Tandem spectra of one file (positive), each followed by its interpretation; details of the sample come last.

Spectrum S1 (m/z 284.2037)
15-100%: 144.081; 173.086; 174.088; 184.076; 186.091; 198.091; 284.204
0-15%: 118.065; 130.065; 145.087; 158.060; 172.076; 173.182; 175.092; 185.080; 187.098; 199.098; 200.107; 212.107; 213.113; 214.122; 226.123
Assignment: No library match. No confident formula. Low-mass fragments fit 130.065 C9H8N+. Elutes at 11.0 min.

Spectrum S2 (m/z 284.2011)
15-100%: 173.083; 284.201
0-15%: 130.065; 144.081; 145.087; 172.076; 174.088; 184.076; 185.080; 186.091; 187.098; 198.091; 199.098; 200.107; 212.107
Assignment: Tentatively 3-methyl-2-[(E)-non-2-enyl]-1H-quinolin-4-one, CCCCCCC=CCc1[nH]c2ccccc2c(=O)c1C (C19H25NO, [M+H]+). Elutes at 11.3 min.
Fragment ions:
- m/z 144.081 C10H10N+
- m/z 172.076 C11H10NO+
- m/z 184.076 C12H10NO+
- m/z 186.091 C12H12NO+ (loss of C7H14)
- m/z 198.091 C13H12NO+ (loss of C6H14)
- m/z 200.107 C13H14NO+ (loss of C6H12)
- m/z 212.107 C14H14NO+ (loss of C5H12)
- m/z 284.201 C19H26NO+ precursor
Possible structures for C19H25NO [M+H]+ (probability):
- 3-methyl-2-[(E)-non-2-enyl]-1H-quinolin-4-one, CCCCCCC=CCc1[nH]c2ccccc2c(=O)c1C: 0.62
- 2-methyl-3-[(Z)-non-2-enyl]-1H-quinolin-4-one, CCCCCCC=CCc1c(C)[nH]c2ccccc2c1=O: 0.06
- something else: 0.32

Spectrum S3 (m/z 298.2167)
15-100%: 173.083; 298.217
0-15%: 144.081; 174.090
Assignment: Ion C20H28NO+, likely [M+H]+ of C20H27NO; structure open. Elutes at 11.3 min.
Fragment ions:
- m/z 144.081 C10H10N+
- m/z 298.217 C20H28NO+ precursor
Possible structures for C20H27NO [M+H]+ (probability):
- 3-ethyl-2-[(E)-non-2-enyl]-3H-quinolin-4-one, CCCCCCC=CCC1=Nc2ccccc2C(=O)C1CC: 0.12
- 2-[(Z)-dec-3-enyl]-1-methylquinolin-4-one, CCCCCCC=CCCc1cc(=O)c2ccccc2n1C: 0.05
- 3-[(3R)-3,7-dimethyloct-6-enyl]-2-methyl-1H-quinolin-4-one, CC(C)=CCCC(C)CCc1c(C)[nH]c2ccccc2c1=O: 0.05
- something else: 0.78

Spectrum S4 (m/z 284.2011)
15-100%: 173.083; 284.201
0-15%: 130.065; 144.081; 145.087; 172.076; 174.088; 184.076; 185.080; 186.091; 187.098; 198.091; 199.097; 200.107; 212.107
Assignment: Tentatively 3-methyl-2-[(E)-non-2-enyl]-1H-quinolin-4-one, CCCCCCC=CCc1[nH]c2ccccc2c(=O)c1C (C19H25NO, [M+H]+). Elutes at 11.3 min.
Fragment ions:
- m/z 144.081 C10H10N+
- m/z 172.076 C11H10NO+
- m/z 184.076 C12H10NO+
- m/z 186.091 C12H12NO+ (loss of C7H14)
- m/z 198.091 C13H12NO+ (loss of C6H14)
- m/z 200.107 C13H14NO+ (loss of C6H12)
- m/z 212.107 C14H14NO+ (loss of C5H12)
- m/z 284.201 C19H26NO+ precursor
Possible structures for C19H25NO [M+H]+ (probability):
- 3-methyl-2-[(E)-non-2-enyl]-1H-quinolin-4-one, CCCCCCC=CCc1[nH]c2ccccc2c(=O)c1C: 0.62
- 2-methyl-3-[(Z)-non-2-enyl]-1H-quinolin-4-one, CCCCCCC=CCc1c(C)[nH]c2ccccc2c1=O: 0.06
- something else: 0.32

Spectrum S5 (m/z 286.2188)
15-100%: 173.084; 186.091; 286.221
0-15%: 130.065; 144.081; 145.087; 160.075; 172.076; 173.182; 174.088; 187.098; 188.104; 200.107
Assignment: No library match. Tentative formulas, best first: C19H28NO+, score 0.50. Low-mass fragments fit 144.081 C10H10N+. Elutes at 11.6 min.

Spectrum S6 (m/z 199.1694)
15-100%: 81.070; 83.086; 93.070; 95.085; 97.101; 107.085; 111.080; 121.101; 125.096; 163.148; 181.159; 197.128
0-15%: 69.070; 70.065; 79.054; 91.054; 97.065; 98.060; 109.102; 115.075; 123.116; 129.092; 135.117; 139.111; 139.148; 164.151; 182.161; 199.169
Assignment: [M+H]+ of C12H22O2, probably 5-Dodecanolide, CCCCCCCC1CCCC(=O)O1. Elutes at 11.6 min.
Fragment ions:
- m/z 69.070 C5H9+
- m/z 79.054 C6H7+
- m/z 81.070 C6H9+
- m/z 83.086 C6H11+
- m/z 91.054 C7H7+
- m/z 93.070 C7H9+
- m/z 95.085 C7H11+
- m/z 97.065 C6H9O+
- m/z 97.101 C7H13+
- m/z 107.085 C8H11+ (loss of C4H12O2)
- m/z 109.102 C8H13+ (loss of C4H10O2)
- m/z 111.080 C7H11O+ (loss of C5H12O)
- m/z 115.075 C6H11O2+ (*CC1CCCC(=O)O1)
- m/z 121.101 C9H13+ (loss of C3H10O2)
- m/z 123.116 C9H15+ (loss of C3H8O2)
- m/z 125.096 C8H13O+ (loss of C4H10O)
- m/z 129.092 C7H13O2+ (*CCC1CCCC(=O)O1)
- m/z 135.117 C10H15+ (loss of C2H8O2)
- m/z 139.111 C9H15O+ (loss of C3H8O)
- m/z 139.148 C10H19+ (loss of C2H4O2)
- m/z 163.148 C12H19+ (loss of 2 H2O)
- m/z 181.159 C12H21O+ (loss of H2O)
- m/z 199.169 C12H23O2+ precursor
Possible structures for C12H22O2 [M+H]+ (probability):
- 5-Dodecanolide, CCCCCCCC1CCCC(=O)O1: 0.71
- gamma-Dodecalactone, CCCCCCCCC1CCC(=O)O1: 0.05
- 7-Hexyloxepan-2-one, CCCCCCC1CCCCC(=O)O1: 0.05
- something else: 0.19

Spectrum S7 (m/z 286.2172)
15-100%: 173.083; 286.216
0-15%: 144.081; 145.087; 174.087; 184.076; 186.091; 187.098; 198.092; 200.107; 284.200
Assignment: [M+H]+ of C19H27NO, probably HMNQ, CCCCCCCCCc1[nH]c2ccccc2c(=O)c1C. Class: Quinolines and derivatives. Elutes at 11.7 min.
Fragment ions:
- m/z 144.081 C10H10N+
- m/z 186.091 C12H12NO+ (*CCc1[nH]c2ccccc2c(=O)c1C)
- m/z 200.107 C13H14NO+ (*CCCc1[nH]c2ccccc2c(=O)c1C)
- m/z 286.216 C19H28NO+ precursor
Possible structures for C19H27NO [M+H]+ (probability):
- HMNQ, CCCCCCCCCc1[nH]c2ccccc2c(=O)c1C: 0.81
- something else: 0.19

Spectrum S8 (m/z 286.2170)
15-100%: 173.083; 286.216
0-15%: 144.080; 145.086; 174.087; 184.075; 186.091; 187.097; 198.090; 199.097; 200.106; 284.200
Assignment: [M+H]+ of C19H27NO, probably HMNQ, CCCCCCCCCc1[nH]c2ccccc2c(=O)c1C. Elutes at 11.8 min.
Fragment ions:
- m/z 144.080 C10H10N+
- m/z 186.091 C12H12NO+ (*CCc1[nH]c2ccccc2c(=O)c1C)
- m/z 200.106 C13H14NO+ (*CCCc1[nH]c2ccccc2c(=O)c1C)
- m/z 286.216 C19H28NO+ precursor
Possible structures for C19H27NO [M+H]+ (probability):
- HMNQ, CCCCCCCCCc1[nH]c2ccccc2c(=O)c1C: 0.78
- 3-methyl-2-nonan-5-yl-1H-quinolin-4-one, CCCCC(CCCC)c1[nH]c2ccccc2c(=O)c1C: 0.05
- something else: 0.17

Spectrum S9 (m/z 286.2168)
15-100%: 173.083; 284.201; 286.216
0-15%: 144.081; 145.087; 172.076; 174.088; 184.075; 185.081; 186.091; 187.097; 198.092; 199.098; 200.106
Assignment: [M+H]+ of C19H27NO, probably HMNQ, CCCCCCCCCc1[nH]c2ccccc2c(=O)c1C. Elutes at 11.9 min.
Fragment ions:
- m/z 144.081 C10H10N+
- m/z 186.091 C12H12NO+ (*CCc1[nH]c2ccccc2c(=O)c1C)
- m/z 200.106 C13H14NO+ (*CCCc1[nH]c2ccccc2c(=O)c1C)
- m/z 286.216 C19H28NO+ precursor
Possible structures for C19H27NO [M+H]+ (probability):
- HMNQ, CCCCCCCCCc1[nH]c2ccccc2c(=O)c1C: 0.78
- 3-methyl-2-nonan-5-yl-1H-quinolin-4-one, CCCCC(CCCC)c1[nH]c2ccccc2c(=O)c1C: 0.05
- something else: 0.17

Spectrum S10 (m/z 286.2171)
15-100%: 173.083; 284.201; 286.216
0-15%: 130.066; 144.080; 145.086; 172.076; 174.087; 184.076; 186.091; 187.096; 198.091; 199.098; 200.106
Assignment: [M+H]+ of C19H27NO, probably HMNQ, CCCCCCCCCc1[nH]c2ccccc2c(=O)c1C. Elutes at 11.9 min.
Fragment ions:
- m/z 144.080 C10H10N+
- m/z 186.091 C12H12NO+ (*CCc1[nH]c2ccccc2c(=O)c1C)
- m/z 200.106 C13H14NO+ (*CCCc1[nH]c2ccccc2c(=O)c1C)
- m/z 286.216 C19H28NO+ precursor
Possible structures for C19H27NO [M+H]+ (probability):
- HMNQ, CCCCCCCCCc1[nH]c2ccccc2c(=O)c1C: 0.78
- 3-methyl-2-nonan-5-yl-1H-quinolin-4-one, CCCCC(CCCC)c1[nH]c2ccccc2c(=O)c1C: 0.05
- something else: 0.17

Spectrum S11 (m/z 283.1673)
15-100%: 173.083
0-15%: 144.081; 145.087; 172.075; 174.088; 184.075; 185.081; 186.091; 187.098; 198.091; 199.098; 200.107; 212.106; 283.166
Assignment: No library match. No confident formula. Elutes at 11.9 min.

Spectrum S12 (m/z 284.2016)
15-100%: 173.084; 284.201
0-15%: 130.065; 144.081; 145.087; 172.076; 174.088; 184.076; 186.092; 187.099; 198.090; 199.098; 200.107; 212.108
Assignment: Tentatively 3-methyl-2-[(E)-non-2-enyl]-1H-quinolin-4-one, CCCCCCC=CCc1[nH]c2ccccc2c(=O)c1C (C19H25NO, [M+H]+). Class: Quinolines and derivatives. Elutes at 12.1 min.
Fragment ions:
- m/z 144.081 C10H10N+
- m/z 172.076 C11H10NO+
- m/z 184.076 C12H10NO+
- m/z 186.092 C12H12NO+ (loss of C7H14)
- m/z 198.090 C13H12NO+ (loss of C6H14)
- m/z 200.107 C13H14NO+ (loss of C6H12)
- m/z 284.201 C19H26NO+ precursor
Possible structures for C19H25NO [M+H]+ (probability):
- 3-methyl-2-[(E)-non-2-enyl]-1H-quinolin-4-one, CCCCCCC=CCc1[nH]c2ccccc2c(=O)c1C: 0.62
- 2-methyl-3-[(Z)-non-2-enyl]-1H-quinolin-4-one, CCCCCCC=CCc1c(C)[nH]c2ccccc2c1=O: 0.06
- something else: 0.32

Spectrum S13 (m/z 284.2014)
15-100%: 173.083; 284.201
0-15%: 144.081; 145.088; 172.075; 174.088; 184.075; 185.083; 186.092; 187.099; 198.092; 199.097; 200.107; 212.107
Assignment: Tentatively 3-methyl-2-[(E)-non-2-enyl]-1H-quinolin-4-one, CCCCCCC=CCc1[nH]c2ccccc2c(=O)c1C (C19H25NO, [M+H]+). Elutes at 12.1 min.
Fragment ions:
- m/z 144.081 C10H10N+
- m/z 172.075 C11H10NO+
- m/z 184.075 C12H10NO+
- m/z 186.092 C12H12NO+ (loss of C7H14)
- m/z 198.092 C13H12NO+ (loss of C6H14)
- m/z 200.107 C13H14NO+ (loss of C6H12)
- m/z 284.201 C19H26NO+ precursor
Possible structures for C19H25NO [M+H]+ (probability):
- 3-methyl-2-[(E)-non-2-enyl]-1H-quinolin-4-one, CCCCCCC=CCc1[nH]c2ccccc2c(=O)c1C: 0.62
- 2-methyl-3-[(Z)-non-2-enyl]-1H-quinolin-4-one, CCCCCCC=CCc1c(C)[nH]c2ccccc2c1=O: 0.06
- something else: 0.32

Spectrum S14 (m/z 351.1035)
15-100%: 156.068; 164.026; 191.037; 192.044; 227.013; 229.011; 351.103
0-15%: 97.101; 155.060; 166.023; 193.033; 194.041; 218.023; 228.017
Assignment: Tentative composition C18H21Cl2N2O+. Elutes at 12.1 min.
Fragment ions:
- m/z 97.101 C7H13+
- m/z 155.060 C10H7N2+
- m/z 164.026 C9H7ClN+
- m/z 191.037 C10H8ClN2+
- m/z 227.013 C10H9Cl2N2+
- m/z 351.103 C18H21Cl2N2O+ precursor

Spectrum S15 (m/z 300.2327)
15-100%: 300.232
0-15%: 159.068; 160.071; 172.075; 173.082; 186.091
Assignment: Tentatively 2-Undecyl-4(1H)-quinolinone, CCCCCCCCCCCc1cc(=O)c2ccccc2[nH]1 or a related isomer (C20H29NO, [M+H]+). Class: Quinolines and derivatives. Elutes at 12.1 min.
Fragment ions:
- m/z 172.075 C11H10NO+
- m/z 186.091 C12H12NO+
- m/z 300.232 C20H30NO+ precursor
Possible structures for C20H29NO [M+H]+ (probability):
- 2-Undecyl-4(1H)-quinolinone, CCCCCCCCCCCc1cc(=O)c2ccccc2[nH]1: 0.48
- something else: 0.52

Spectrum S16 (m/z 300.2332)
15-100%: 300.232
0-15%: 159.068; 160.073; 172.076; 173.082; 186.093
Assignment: Tentatively 2-Undecyl-4(1H)-quinolinone, CCCCCCCCCCCc1cc(=O)c2ccccc2[nH]1 or a related isomer (C20H29NO, [M+H]+). Class: Quinolines and derivatives. Elutes at 12.1 min.
Fragment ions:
- m/z 172.076 C11H10NO+
- m/z 300.232 C20H30NO+ precursor
Possible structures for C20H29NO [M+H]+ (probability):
- 2-Undecyl-4(1H)-quinolinone, CCCCCCCCCCCc1cc(=O)c2ccccc2[nH]1: 0.48
- something else: 0.52

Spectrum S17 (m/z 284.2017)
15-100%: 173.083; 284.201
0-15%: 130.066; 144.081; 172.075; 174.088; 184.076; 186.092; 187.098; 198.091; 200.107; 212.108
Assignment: Tentatively 3-methyl-2-[(E)-non-2-enyl]-1H-quinolin-4-one, CCCCCCC=CCc1[nH]c2ccccc2c(=O)c1C (C19H25NO, [M+H]+). Elutes at 12.1 min.
Fragment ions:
- m/z 144.081 C10H10N+
- m/z 172.075 C11H10NO+
- m/z 184.076 C12H10NO+
- m/z 186.092 C12H12NO+ (loss of C7H14)
- m/z 198.091 C13H12NO+ (loss of C6H14)
- m/z 200.107 C13H14NO+ (loss of C6H12)
- m/z 212.108 C14H14NO+ (loss of C5H12)
- m/z 284.201 C19H26NO+ precursor
Possible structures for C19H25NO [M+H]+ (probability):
- 3-methyl-2-[(E)-non-2-enyl]-1H-quinolin-4-one, CCCCCCC=CCc1[nH]c2ccccc2c(=O)c1C: 0.62
- 2-methyl-3-[(Z)-non-2-enyl]-1H-quinolin-4-one, CCCCCCC=CCc1c(C)[nH]c2ccccc2c1=O: 0.06
- something else: 0.32

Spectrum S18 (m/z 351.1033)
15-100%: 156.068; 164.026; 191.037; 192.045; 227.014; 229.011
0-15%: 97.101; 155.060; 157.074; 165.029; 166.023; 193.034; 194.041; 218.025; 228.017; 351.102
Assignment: Tentative composition C18H21Cl2N2O+. Elutes at 12.2 min.
Fragment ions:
- m/z 97.101 C7H13+
- m/z 164.026 C9H7ClN+
- m/z 227.014 C10H9Cl2N2+
- m/z 351.102 C18H21Cl2N2O+ precursor

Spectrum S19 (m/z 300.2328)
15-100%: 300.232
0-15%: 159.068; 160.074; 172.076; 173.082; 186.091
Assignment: Tentatively 2-Undecyl-4(1H)-quinolinone, CCCCCCCCCCCc1cc(=O)c2ccccc2[nH]1 or a related isomer (C20H29NO, [M+H]+). Elutes at 12.2 min.
Fragment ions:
- m/z 160.074 C10H10NO+
- m/z 172.076 C11H10NO+
- m/z 186.091 C12H12NO+
- m/z 300.232 C20H30NO+ precursor
Possible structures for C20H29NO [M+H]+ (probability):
- 2-Undecyl-4(1H)-quinolinone, CCCCCCCCCCCc1cc(=O)c2ccccc2[nH]1: 0.48
- something else: 0.52

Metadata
Organism: Burkholderia
Instrument: impact
Extract: ethyl acetate
Medium: LB
Time: 48 h
Data set: Burkholderia trimethoprim LB
